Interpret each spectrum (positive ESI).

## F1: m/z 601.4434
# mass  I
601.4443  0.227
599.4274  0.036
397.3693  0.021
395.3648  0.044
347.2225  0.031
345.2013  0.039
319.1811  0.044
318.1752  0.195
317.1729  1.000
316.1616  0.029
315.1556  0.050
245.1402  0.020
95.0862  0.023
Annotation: Ion formula probably C37H61O6+. This scan alone may not settle the call. RT = 539 s.
Assigned peaks: m/z 317.1729 C19H25O4+; m/z 395.3648 C29H47+; m/z 601.4443 C37H61O6+ precursor

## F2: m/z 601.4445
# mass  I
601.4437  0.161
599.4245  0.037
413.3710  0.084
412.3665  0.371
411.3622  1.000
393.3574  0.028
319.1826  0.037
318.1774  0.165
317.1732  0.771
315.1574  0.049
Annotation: Ion formula probably C37H61O6+. This scan alone may not settle the call. RT = 544 s.
Assigned peaks: m/z 315.1574 C19H23O4+; m/z 317.1732 C19H25O4+; m/z 411.3622 C29H47O+; m/z 601.4437 C37H61O6+ precursor

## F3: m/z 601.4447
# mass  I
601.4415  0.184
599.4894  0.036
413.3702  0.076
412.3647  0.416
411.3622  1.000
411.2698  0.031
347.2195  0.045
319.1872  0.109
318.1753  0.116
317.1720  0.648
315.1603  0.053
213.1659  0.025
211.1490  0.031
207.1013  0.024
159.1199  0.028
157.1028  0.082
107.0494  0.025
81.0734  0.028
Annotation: Ion formula probably C37H61O6+. This scan alone may not settle the call. RT = 545 s

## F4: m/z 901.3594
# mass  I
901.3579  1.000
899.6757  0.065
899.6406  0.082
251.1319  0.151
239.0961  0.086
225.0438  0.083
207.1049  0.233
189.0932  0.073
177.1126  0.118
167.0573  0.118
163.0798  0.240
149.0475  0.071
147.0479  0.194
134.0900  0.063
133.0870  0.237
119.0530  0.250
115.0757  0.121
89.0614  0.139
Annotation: Fragments with one fitting formula: 133.0870 C6H13O3+, 115.0757 C6H11O2+. Formula: undetermined. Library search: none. RT = 546 s

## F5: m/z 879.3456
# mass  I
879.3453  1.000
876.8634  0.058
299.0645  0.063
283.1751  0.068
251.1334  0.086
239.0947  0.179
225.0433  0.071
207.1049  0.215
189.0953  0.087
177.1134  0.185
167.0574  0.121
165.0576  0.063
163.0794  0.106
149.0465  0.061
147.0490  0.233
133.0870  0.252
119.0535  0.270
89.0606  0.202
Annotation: Fragments with one fitting formula: 133.0870 C6H13O3+, 89.0606 C4H9O2+. Formula: undetermined. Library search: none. RT = 548 s

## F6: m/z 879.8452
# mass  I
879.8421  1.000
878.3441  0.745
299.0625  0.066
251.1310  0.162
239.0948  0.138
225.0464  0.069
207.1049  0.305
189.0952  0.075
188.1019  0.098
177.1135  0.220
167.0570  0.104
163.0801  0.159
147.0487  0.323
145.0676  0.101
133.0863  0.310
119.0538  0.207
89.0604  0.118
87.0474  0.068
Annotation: Fragments with one fitting formula: 133.0863 C6H13O3+, 89.0604 C4H9O2+. Formula: undetermined. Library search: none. RT = 551 s

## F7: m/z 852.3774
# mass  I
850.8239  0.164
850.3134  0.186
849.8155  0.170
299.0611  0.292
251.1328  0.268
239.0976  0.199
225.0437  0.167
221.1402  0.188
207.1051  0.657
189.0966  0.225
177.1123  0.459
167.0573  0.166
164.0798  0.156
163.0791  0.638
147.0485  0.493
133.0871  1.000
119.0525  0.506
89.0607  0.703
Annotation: Fragments with one fitting formula: 89.0607 C4H9O2+. Formula: undetermined. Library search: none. RT = 553 s

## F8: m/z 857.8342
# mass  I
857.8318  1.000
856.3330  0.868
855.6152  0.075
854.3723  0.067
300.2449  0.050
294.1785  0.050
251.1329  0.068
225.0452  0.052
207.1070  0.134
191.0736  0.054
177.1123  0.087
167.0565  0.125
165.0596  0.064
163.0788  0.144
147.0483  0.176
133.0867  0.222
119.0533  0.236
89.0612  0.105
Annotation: Fragments with one fitting formula: 133.0867 C6H13O3+. Formula: undetermined. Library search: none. RT = 555 s

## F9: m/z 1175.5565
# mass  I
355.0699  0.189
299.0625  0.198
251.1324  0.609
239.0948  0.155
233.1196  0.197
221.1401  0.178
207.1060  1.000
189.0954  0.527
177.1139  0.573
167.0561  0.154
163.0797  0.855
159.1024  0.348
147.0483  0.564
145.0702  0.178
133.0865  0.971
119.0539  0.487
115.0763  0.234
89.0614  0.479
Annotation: Fragments with one fitting formula: 159.1024 C8H15O3+, 133.0865 C6H13O3+, 115.0763 C6H11O2+. Formula: undetermined. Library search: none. RT = 568 s

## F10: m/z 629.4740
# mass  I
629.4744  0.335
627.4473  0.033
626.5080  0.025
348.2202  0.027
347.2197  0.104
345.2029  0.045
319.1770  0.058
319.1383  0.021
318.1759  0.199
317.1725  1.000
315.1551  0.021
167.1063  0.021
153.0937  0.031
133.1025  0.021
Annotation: Ion formula probably C37H66NaO6+. This ion alone may not settle the call. RT = 569 s.
Assigned peaks: m/z 317.1725 C17H26NaO4+; m/z 345.2029 C19H30NaO4+; m/z 629.4744 C37H66NaO6+ precursor

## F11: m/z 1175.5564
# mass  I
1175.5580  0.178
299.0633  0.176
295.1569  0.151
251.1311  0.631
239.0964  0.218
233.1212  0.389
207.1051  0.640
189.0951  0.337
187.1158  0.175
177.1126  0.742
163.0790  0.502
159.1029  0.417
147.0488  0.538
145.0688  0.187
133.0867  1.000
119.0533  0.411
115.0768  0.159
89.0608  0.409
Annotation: Fragments with one fitting formula: 133.0867 C6H13O3+, 89.0608 C4H9O2+. Formula: undetermined. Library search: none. RT = 573 s

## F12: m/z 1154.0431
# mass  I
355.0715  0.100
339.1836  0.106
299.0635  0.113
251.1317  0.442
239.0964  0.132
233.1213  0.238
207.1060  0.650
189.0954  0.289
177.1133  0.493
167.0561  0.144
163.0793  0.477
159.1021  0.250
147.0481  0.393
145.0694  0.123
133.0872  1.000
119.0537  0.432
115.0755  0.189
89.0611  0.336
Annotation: Fragments with one fitting formula: 159.1021 C8H15O3+. Formula: undetermined. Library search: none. RT = 576 s

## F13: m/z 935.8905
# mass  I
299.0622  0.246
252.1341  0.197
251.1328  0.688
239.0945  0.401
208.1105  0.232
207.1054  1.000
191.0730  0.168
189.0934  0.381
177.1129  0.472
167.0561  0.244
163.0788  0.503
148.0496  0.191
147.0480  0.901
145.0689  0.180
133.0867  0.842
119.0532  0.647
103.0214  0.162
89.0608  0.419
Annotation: Fragments with one fitting formula: 133.0867 C6H13O3+, 89.0608 C4H9O2+. Formula: undetermined. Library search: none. RT = 577 s

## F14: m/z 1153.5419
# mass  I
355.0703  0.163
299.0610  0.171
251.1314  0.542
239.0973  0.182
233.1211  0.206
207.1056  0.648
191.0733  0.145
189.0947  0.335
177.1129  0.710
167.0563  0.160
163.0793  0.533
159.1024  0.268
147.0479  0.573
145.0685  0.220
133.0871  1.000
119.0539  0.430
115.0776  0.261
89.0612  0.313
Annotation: Fragments with one fitting formula: 159.1024 C8H15O3+. Formula: undetermined. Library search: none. RT = 579 s

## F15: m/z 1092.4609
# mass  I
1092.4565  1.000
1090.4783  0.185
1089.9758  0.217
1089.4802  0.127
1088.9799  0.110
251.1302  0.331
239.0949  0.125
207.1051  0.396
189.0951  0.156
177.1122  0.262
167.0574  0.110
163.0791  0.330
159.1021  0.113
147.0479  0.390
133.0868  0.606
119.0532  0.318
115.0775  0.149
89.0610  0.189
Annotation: Fragments with one fitting formula: 159.1021 C8H15O3+, 133.0868 C6H13O3+. Formula: undetermined. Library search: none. RT = 588 s

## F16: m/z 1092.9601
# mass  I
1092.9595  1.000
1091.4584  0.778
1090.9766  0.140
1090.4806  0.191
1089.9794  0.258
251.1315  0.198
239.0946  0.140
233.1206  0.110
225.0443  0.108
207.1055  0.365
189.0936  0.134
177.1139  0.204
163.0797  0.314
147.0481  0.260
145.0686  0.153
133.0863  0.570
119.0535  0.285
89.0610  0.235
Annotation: Fragments with one fitting formula: 133.0863 C6H13O3+. Formula: undetermined. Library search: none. RT = 591 s

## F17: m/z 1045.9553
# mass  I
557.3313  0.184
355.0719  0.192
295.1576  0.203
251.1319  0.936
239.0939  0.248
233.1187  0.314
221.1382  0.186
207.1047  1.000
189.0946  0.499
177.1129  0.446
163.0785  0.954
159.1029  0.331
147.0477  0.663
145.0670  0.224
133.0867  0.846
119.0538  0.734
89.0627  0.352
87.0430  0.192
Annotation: Fragments with one fitting formula: 133.0867 C6H13O3+, 87.0430 C4H7O2+. Formula: undetermined. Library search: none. RT = 592 s

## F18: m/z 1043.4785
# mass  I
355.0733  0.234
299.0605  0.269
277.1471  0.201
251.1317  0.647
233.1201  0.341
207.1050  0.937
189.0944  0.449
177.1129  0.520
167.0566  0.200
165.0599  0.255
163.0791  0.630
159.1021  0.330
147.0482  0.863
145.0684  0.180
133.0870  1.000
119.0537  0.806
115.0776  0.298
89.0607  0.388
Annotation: Fragments with one fitting formula: 159.1021 C8H15O3+, 133.0870 C6H13O3+, 89.0607 C4H9O2+. Formula: undetermined. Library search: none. RT = 593 s

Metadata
Sample origin: Homo sapiens
Mass spectrometer: maXis
Time: clinic visit
Extract: methanol 100%
Method: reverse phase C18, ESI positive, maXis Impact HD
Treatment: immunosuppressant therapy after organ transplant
Side: Right
Material: face skin swab
Clinical group: transplant recipients, chronic illness
Data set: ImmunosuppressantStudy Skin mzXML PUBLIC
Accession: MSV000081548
